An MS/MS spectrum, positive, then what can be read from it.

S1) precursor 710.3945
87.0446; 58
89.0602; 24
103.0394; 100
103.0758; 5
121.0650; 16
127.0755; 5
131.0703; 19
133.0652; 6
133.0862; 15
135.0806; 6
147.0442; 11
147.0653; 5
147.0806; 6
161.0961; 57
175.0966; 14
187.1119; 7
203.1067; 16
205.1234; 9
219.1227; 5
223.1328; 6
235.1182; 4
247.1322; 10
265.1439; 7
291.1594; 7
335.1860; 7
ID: Ranked ion formulas (unconfirmed): C33H60NO15+ (score 0.66, explains 92%). Top candidate: [M+NH4]+ of C33H56O15. If C33H60NO15+: assigned ions: 335.1860 C19H27O5+, 291.1594 C17H23O4+, 265.1439 C15H21O4+, 235.1182 C10H19O6+, 223.1328 C13H19O3+, 219.1227 C10H19O5+, 205.1234 C13H17O2+, 203.1067 C13H15O2+, 187.1119 C13H15O+, 175.0966 C8H15O4+, 161.0961 C11H13O+, 147.0806 C10H11O+, 147.0653 C6H11O4+, 147.0442 C9H7O2+, 135.0806 C9H11O+, 133.0862 C6H13O3+, 133.0652 C9H9O+, 131.0703 C6H11O3+, 127.0755 C7H11O2+, 121.0650 C8H9O+, 103.0758 C5H11O2+, 103.0394 C4H7O3+, 89.0602 C4H9O2+, 87.0446 C4H7O2+. Retention 441 s.

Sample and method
Source given for the study: environmental samples
Mass spectrometer: Q Exactive
Preparation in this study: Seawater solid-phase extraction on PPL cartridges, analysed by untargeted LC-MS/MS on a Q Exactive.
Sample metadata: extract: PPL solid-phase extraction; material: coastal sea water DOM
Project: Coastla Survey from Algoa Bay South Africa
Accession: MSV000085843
